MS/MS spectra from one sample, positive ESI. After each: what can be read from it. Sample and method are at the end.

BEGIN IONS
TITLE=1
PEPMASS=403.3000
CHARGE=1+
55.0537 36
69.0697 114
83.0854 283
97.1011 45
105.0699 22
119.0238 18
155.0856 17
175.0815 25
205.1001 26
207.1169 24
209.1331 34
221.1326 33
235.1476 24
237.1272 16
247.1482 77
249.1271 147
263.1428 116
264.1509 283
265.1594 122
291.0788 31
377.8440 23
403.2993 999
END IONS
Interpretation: Candidate ion formulas, none certain: C29H39O+ (score 0.83, explains 84%). If C29H39O+: peaks explained: 265.1594 C19H21O+, 263.1428 C19H19O+, 249.1271 C18H17O+, 247.1482 C19H19+, 237.1272 C17H17O+, 235.1476 C18H19+, 221.1326 C17H17+, 209.1331 C16H17+, 207.1169 C16H15+, 155.0856 C12H11+, 105.0699 C8H9+, 97.1011 C7H13+, 83.0854 C6H11+, 69.0697 C5H9+, 55.0537 C4H7+. Elutes at 23.1 min.

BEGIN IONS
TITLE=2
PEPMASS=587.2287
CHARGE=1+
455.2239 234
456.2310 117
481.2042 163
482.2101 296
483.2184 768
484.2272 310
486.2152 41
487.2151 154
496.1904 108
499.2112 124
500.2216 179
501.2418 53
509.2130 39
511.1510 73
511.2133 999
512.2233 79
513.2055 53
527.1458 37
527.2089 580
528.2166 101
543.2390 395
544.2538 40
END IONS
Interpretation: Likely formula C35H30N4O5 ([M+H]+, ion C35H31N4O5+). Likely class: Tetrapyrroles and derivatives. Elutes at 21.4 min.
Possible structures for C35H30N4O5 [M+H]+ (probability): 0.44 C=CC1=C(C)c2cc3[nH]c(c(C=CC(=O)O)c3C)c3c4nc(cc5[nH]c(cc1n2)c(C)c5C=C)C(C)=C4C(=O)C3C(=O)OC | 0.56 not listed
Peak formulas, by exact mass: 455.2239: C31H27N4+ (C4H4O5 lost) | 481.2042: C34H27NO2+• | 484.2272: C34H30NO2+ (CHN3O3 lost) | 487.2151: C33H29NO3+• | 496.1904: C34H26NO3+ (CH5N3O2 lost) | 500.2216: C34H30NO3+ (CHN3O2 lost) | 511.2133: C33H27N4O2+ (C2H4O3 lost) | 527.2089: C33H27N4O3+ (C2H4O2 lost) | 543.2390: C34H31N4O3+ (CO2 lost)

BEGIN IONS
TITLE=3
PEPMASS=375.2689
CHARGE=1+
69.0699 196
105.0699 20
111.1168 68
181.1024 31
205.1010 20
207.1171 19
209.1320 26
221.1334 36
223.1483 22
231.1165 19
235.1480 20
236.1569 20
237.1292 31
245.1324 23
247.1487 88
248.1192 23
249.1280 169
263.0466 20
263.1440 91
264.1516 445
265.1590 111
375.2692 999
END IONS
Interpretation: Tentative composition C27H35O+. Elutes at 22.4 min.
Possible structures for C27H34O [M+H]+ (probability): 0.15 CC(C)CC=CC(C)C1CC=C2C3=C(C=CC21C)C1(C)CCC(=O)C=C1C=C3 (in silico) | 0.85 not listed
Peak formulas, by exact mass: 69.0699: C5H9+ | 105.0699: C8H9+ | 111.1168: C8H15+ | 205.1010: C16H13+ (C11H22O lost) | 207.1171: C16H15+ (C11H20O lost) | 209.1320: C16H17+ (C11H18O lost) | 221.1334: C17H17+ (C10H18O lost) | 223.1483: C17H19+ (C10H16O lost) | 231.1165: C18H15+ (C9H20O lost) | 235.1480: C18H19+ (C9H16O lost) | 245.1324: C19H17+ (C8H18O lost) | 247.1487: C19H19+ (C8H16O lost) | 249.1280: C18H17O+ (C9H18 lost) | 263.1440: C19H19O+ (C8H16 lost) | 264.1516: C19H20O+• | 265.1590: C19H21O+ (C8H14 lost) | 375.2692: C27H35O+ precursor

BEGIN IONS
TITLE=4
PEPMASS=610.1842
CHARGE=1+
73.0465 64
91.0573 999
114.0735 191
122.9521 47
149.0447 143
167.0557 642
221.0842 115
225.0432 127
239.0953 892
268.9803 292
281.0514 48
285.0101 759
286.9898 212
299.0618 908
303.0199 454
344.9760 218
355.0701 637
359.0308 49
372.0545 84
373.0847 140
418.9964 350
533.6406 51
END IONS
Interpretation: Reads as siloxane background ion. Elutes at 22.5 min.

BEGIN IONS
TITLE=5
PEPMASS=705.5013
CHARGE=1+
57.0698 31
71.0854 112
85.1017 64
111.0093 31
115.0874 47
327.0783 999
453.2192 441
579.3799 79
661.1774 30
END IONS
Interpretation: Tentative composition C45H70O4P+. Elutes at 22.8 min.
Possible structures for C45H69O4P [M+H]+ (probability): 0.09 tris(2-nonylphenyl) phosphate, CCCCCCCCCc1ccccc1OP(=O)(Oc1ccccc1CCCCCCCCC)Oc1ccccc1CCCCCCCCC | 0.07 tris[2-(7-methyloctyl)phenyl] phosphate, CC(C)CCCCCCc1ccccc1OP(=O)(Oc1ccccc1CCCCCCC(C)C)Oc1ccccc1CCCCCCC(C)C | 0.07 tris(4-nonylphenyl) phosphate, CCCCCCCCCc1ccc(OP(=O)(Oc2ccc(CCCCCCCCC)cc2)Oc2ccc(CCCCCCCCC)cc2)cc1 | 0.04 CCCCCCC(C)(C)c1ccc(OP(=O)(Oc2ccc(C(C)(C)CCCCCC)cc2)Oc2ccc(C(C)(C)CCCCCC)cc2)cc1 (in silico) | 0.73 not listed
Peak formulas, by exact mass: 71.0854: C5H11+ | 85.1017: C6H13+ | 327.0783: C18H16O4P+ | 453.2192: C27H34O4P+

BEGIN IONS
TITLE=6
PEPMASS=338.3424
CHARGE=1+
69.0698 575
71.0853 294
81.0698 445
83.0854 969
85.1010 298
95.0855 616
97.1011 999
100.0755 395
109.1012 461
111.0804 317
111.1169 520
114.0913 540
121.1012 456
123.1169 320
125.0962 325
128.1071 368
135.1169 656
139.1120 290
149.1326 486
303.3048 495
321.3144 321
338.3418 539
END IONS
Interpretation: Likely formula C22H43NO ([M+H]+, ion C22H44NO+). Likely class: Fatty Acyls. Elutes at 22.3 min.
Peak formulas, by exact mass: 69.0698: C5H9+ | 71.0853: C5H11+ | 81.0698: C6H9+ | 83.0854: C6H11+ | 85.1010: C6H13+ | 95.0855: C7H11+ | 97.1011: C7H13+ | 100.0755: C5H10NO+ | 109.1012: C8H13+ | 111.0804: C7H11O+ | 111.1169: C8H15+ | 114.0913: C6H12NO+ | 121.1012: C9H13+ | 123.1169: C9H15+ | 125.0962: C8H13O+ | 128.1071: C7H14NO+ | 135.1169: C10H15+ | 139.1120: C9H15O+ (C13H29N lost) | 149.1326: C11H17+ (C11H27NO lost) | 303.3048: C22H39+ (H2O + NH3 lost) | 321.3144: C22H41O+ (NH3 lost) | 338.3418: C22H44NO+ precursor

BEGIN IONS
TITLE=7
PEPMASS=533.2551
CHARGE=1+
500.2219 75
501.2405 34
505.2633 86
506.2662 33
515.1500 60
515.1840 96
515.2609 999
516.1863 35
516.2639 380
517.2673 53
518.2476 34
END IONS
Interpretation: Tentative composition C33H33N4O3+. This scan alone may not settle the call. Much of the strong signal is not assigned to this ion. Elutes at 21.3 min.

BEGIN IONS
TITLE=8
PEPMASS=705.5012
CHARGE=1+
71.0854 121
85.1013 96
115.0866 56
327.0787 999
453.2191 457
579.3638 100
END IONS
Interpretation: Tentative composition C45H70O4P+. Likely class: Organic phosphoric acids and derivatives. Elutes at 22.8 min.
Possible structures for C45H69O4P [M+H]+ (probability): 0.09 tris(2-nonylphenyl) phosphate, CCCCCCCCCc1ccccc1OP(=O)(Oc1ccccc1CCCCCCCCC)Oc1ccccc1CCCCCCCCC | 0.07 tris[2-(7-methyloctyl)phenyl] phosphate, CC(C)CCCCCCc1ccccc1OP(=O)(Oc1ccccc1CCCCCCC(C)C)Oc1ccccc1CCCCCCC(C)C | 0.07 tris(4-nonylphenyl) phosphate, CCCCCCCCCc1ccc(OP(=O)(Oc2ccc(CCCCCCCCC)cc2)Oc2ccc(CCCCCCCCC)cc2)cc1 | 0.04 CCCCCCC(C)(C)c1ccc(OP(=O)(Oc2ccc(C(C)(C)CCCCCC)cc2)Oc2ccc(C(C)(C)CCCCCC)cc2)cc1 (in silico) | 0.73 not listed
Peak formulas, by exact mass: 71.0854: C5H11+ | 85.1013: C6H13+ | 327.0787: C18H16O4P+ | 453.2191: C27H34O4P+

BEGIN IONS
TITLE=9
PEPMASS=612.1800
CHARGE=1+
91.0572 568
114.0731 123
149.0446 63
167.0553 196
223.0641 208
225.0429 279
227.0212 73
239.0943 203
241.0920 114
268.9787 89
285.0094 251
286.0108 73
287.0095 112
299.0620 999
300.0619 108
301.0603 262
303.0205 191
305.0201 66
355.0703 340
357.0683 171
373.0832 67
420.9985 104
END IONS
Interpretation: Reads as siloxane background ion. Elutes at 22.7 min.

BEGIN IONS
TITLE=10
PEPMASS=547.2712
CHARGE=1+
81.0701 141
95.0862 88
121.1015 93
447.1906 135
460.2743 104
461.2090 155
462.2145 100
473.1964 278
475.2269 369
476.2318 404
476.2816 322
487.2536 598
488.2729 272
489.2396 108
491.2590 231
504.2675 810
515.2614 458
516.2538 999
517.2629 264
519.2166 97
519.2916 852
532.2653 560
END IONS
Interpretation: Small ions: 121.1015 C9H13+, 81.0701 C6H9+. Elutes at 22.2 min.

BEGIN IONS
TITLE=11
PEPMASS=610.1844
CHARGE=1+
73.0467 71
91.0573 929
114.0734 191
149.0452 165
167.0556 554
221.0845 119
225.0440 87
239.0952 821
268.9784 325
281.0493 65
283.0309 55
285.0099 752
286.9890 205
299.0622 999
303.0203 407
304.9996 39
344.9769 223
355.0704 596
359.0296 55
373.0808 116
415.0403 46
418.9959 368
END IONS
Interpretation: Reads as siloxane background ion. Elutes at 22.5 min.

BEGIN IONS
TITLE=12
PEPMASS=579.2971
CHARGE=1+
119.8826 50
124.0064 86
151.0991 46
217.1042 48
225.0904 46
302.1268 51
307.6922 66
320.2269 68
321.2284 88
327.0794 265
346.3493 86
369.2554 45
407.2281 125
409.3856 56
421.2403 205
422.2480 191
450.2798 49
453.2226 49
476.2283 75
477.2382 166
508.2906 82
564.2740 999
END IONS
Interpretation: Likely formula C35H38N4O4 ([M+H]+, ion C35H39N4O4+). Likely class: Tetrapyrroles and derivatives. This scan alone may not settle the call. Elutes at 22.5 min.
Possible structures for C35H38N4O4 [M+H]+ (probability): 0.10 CCC1=C(C)C2=NC1=CC1=C(C)C3=C(O)CC(=C4NC(=C(C)C5=NC(=C2)C(C(C)=O)=C5C)C(C)C4CCC(=O)OC)C3=N1 | 0.04 CCC(O)=C1C2=NC(=C1C)C=C1NC(=C3CC(=O)C4=C(C)C(=CC5=NC(=C2)C(C)=C5CC)N=C34)C(CCC(=O)OC)C1C | 0.86 not listed
Peak formulas, by exact mass: 225.0904: C15H13O2+ | 321.2284: C17H29N4O2+ | 421.2403: C30H31NO+• | 422.2480: C30H32NO+ (C5H7N3O3 lost) | 450.2798: C32H36NO+ (C3H3N3O3 lost) | 564.2740: C34H36N4O4+•

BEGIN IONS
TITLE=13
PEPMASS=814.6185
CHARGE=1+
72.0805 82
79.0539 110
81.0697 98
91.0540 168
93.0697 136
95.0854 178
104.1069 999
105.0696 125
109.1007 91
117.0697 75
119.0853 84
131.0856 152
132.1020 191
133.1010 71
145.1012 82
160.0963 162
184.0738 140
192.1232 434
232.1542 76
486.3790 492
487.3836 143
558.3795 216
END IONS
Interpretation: Small ions: 145.1012 C11H13+, 133.1010 C10H13+, 132.1020 C6H14NO2+, 131.0856 C10H11+, 119.0853 C9H11+, 117.0697 C9H9+, 109.1007 C8H13+, 105.0696 C8H9+, 104.1069 C5H14NO+, 95.0854 C7H11+, 93.0697 C7H9+, 91.0540 C7H7+, 81.0697 C6H9+, 79.0539 C6H7+, 72.0805 C4H10N+. Elutes at 21.2 min.

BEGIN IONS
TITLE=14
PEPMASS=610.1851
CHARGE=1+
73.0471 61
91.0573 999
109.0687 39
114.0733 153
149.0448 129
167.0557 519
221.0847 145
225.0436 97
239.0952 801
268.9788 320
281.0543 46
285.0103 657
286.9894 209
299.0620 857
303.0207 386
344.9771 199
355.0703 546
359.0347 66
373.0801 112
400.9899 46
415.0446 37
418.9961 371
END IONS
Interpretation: Reads as siloxane background ion. Elutes at 22.7 min.

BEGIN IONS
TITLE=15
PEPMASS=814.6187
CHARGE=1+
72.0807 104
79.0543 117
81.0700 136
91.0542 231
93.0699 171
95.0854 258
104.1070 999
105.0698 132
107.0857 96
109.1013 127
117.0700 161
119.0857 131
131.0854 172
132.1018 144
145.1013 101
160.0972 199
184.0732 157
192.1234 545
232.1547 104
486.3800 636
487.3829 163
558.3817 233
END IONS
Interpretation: Small ions: 160.0972 C7H14NO3+, 145.1013 C11H13+, 132.1018 C6H14NO2+, 131.0854 C10H11+, 119.0857 C9H11+, 117.0700 C9H9+, 109.1013 C8H13+, 107.0857 C8H11+, 105.0698 C8H9+, 104.1070 C5H14NO+, 95.0854 C7H11+, 93.0699 C7H9+, 91.0542 C7H7+, 81.0700 C6H9+, 79.0543 C6H7+, 72.0807 C4H10N+. Elutes at 21.1 min.

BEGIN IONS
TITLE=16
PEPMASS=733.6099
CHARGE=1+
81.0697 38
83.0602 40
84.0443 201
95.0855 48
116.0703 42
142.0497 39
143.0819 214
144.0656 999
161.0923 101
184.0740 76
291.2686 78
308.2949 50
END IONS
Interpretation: Candidate ion formulas, none certain: C44H81N2O6+ (score 0.35, explains 81%). Small ions: 161.0923 C6H13N2O3+, 144.0656 C6H10NO3+, 143.0819 C6H11N2O2+, 84.0443 C4H6NO+. Elutes at 23.1 min.

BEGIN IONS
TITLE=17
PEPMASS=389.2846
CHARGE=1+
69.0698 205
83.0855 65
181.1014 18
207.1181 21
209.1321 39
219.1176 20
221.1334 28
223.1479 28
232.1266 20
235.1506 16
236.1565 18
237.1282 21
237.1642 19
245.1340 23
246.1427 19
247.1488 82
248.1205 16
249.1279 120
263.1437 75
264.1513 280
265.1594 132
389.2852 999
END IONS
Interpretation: Candidate ion formulas, none certain: C28H37O+ (score 0.88, explains 83%). If C28H37O+: main product ions: 265.1594 C19H21O+, 263.1437 C19H19O+, 249.1279 C18H17O+, 247.1488 C19H19+, 237.1642 C18H21+, 237.1282 C17H17O+, 223.1479 C17H19+, 221.1334 C17H17+, 219.1176 C17H15+, 209.1321 C16H17+, 181.1014 C14H13+, 83.0855 C6H11+, 69.0698 C5H9+. Elutes at 22.7 min.

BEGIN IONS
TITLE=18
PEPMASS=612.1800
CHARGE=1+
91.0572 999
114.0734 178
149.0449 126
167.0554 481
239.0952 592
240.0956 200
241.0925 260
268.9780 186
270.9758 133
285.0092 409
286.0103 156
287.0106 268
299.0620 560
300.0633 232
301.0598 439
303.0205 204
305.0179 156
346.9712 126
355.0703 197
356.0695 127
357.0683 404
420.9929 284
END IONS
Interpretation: Reads as siloxane background ion. This scan alone may not settle the call. Elutes at 22.5 min.

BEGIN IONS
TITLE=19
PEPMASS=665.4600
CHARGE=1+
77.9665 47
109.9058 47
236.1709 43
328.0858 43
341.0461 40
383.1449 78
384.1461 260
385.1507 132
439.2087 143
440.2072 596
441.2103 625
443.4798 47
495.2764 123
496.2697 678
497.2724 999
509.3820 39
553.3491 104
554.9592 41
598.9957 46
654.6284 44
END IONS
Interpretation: The ion is C42H64O4P+. What was isolated is the M+2 isotope of that ion. Elutes at 23.0 min.

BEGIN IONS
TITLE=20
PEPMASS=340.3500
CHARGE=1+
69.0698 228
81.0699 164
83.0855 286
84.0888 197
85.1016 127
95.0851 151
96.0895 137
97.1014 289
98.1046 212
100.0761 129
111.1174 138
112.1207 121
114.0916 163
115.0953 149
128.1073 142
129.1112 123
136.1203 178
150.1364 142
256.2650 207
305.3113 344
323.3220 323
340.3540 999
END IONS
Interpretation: Small ions: 128.1073 C7H14NO+, 114.0916 C6H12NO+, 100.0761 C5H10NO+, 97.1014 C7H13+, 95.0851 C7H11+, 85.1016 C6H13+, 83.0855 C6H11+, 81.0699 C6H9+, 69.0698 C5H9+. Elutes at 22.1 min.

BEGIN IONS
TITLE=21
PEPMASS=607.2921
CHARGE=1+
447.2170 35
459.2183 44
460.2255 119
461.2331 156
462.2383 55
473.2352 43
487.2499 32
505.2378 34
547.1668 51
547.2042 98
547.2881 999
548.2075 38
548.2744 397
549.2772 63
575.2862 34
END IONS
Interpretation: Likely formula C36H38N4O5 ([M+H]+, ion C36H39N4O5+). Elutes at 21.9 min.

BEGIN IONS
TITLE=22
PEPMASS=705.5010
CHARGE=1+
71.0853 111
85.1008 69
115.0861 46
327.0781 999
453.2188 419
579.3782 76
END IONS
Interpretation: Tentative composition C45H70O4P+. Likely class: Organic phosphoric acids and derivatives. Elutes at 23.0 min.
Possible structures for C45H69O4P [M+H]+ (probability): 0.09 tris(2-nonylphenyl) phosphate, CCCCCCCCCc1ccccc1OP(=O)(Oc1ccccc1CCCCCCCCC)Oc1ccccc1CCCCCCCCC | 0.07 tris[2-(7-methyloctyl)phenyl] phosphate, CC(C)CCCCCCc1ccccc1OP(=O)(Oc1ccccc1CCCCCCC(C)C)Oc1ccccc1CCCCCCC(C)C | 0.07 tris(4-nonylphenyl) phosphate, CCCCCCCCCc1ccc(OP(=O)(Oc2ccc(CCCCCCCCC)cc2)Oc2ccc(CCCCCCCCC)cc2)cc1 | 0.04 CCCCCCC(C)(C)c1ccc(OP(=O)(Oc2ccc(C(C)(C)CCCCCC)cc2)Oc2ccc(C(C)(C)CCCCCC)cc2)cc1 (in silico) | 0.73 not listed
Peak formulas, by exact mass: 71.0853: C5H11+ | 85.1008: C6H13+ | 327.0781: C18H16O4P+ | 453.2188: C27H34O4P+

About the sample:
Source given for the study: environmental samples
Mass spectrometer: Q Exactive
Preparation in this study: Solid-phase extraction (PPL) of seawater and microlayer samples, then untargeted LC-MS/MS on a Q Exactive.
Material: total organic matter
Extract: solid-phase extraction (PPL)
Setting: seaspray mesocosm
Data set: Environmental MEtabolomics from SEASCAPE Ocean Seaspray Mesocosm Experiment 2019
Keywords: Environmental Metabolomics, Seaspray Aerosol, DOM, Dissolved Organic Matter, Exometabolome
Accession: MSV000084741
